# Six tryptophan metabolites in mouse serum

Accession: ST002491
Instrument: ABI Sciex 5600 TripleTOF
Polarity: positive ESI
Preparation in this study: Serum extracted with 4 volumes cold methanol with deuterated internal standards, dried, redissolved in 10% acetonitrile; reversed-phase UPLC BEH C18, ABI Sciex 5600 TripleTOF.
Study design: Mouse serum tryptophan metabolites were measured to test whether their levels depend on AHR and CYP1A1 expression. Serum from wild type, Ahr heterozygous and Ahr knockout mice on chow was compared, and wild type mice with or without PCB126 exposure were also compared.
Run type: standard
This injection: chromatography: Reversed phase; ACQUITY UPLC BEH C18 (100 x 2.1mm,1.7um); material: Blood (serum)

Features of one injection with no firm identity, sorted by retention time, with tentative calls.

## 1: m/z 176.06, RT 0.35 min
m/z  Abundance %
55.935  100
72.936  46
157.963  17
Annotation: Likely inorganic or metal-containing ion. This scan alone may not settle the call.

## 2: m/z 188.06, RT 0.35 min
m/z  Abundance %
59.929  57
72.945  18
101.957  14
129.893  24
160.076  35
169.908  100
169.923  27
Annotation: Likely inorganic or metal-containing ion. This scan alone may not settle the call.

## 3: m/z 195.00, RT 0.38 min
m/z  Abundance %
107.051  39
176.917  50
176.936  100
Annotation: Likely inorganic or metal-containing ion. This scan alone may not settle the call.

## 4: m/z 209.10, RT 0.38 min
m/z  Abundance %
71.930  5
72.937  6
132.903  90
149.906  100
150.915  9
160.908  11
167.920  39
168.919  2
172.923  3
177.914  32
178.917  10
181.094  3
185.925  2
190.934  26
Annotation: Likely inorganic or metal-containing ion.

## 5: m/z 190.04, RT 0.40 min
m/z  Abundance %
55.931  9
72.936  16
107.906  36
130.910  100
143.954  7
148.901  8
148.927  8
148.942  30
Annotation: Likely inorganic or metal-containing ion.

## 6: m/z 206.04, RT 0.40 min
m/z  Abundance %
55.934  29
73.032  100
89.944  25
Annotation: Likely inorganic or metal-containing ion. This scan alone may not settle the call.

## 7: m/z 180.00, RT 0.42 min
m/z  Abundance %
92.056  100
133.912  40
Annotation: Likely inorganic or metal-containing ion. This scan alone may not settle the call.

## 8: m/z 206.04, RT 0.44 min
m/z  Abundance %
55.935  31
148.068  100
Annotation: Likely inorganic or metal-containing ion. This scan alone may not settle the call.

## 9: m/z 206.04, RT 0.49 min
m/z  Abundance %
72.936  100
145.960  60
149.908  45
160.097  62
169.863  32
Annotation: Likely inorganic or metal-containing ion. This scan alone may not settle the call.

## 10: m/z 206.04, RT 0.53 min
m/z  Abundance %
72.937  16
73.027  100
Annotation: Likely inorganic or metal-containing ion. This scan alone may not settle the call.

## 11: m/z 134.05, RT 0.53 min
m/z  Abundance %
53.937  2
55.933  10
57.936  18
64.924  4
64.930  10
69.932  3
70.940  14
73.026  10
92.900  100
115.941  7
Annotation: Likely inorganic or metal-containing ion.

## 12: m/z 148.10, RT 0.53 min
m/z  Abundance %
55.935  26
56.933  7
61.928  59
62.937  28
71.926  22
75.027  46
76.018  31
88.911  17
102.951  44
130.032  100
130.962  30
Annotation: Likely inorganic or metal-containing ion. This scan alone may not settle the call.

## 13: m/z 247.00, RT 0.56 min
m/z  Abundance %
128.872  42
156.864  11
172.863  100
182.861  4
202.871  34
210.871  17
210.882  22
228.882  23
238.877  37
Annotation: Likely inorganic or metal-containing ion.

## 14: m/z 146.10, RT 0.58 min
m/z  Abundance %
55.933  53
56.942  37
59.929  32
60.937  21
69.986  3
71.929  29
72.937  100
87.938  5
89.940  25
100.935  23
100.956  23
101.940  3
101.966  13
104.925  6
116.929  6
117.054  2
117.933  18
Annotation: Likely inorganic or metal-containing ion.

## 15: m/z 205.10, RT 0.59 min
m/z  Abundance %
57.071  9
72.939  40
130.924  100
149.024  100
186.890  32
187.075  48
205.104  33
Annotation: Likely inorganic or metal-containing ion. This scan alone may not settle the call.

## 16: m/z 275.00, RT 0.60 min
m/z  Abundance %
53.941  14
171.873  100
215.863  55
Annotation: Likely inorganic or metal-containing ion. This scan alone may not settle the call.

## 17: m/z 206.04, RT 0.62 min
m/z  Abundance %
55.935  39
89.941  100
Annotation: Likely inorganic or metal-containing ion. This scan alone may not settle the call.

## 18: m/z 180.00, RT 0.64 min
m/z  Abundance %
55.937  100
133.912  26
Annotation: Likely inorganic or metal-containing ion. This scan alone may not settle the call.

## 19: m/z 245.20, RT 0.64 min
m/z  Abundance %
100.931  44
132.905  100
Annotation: Likely inorganic or metal-containing ion. This scan alone may not settle the call.
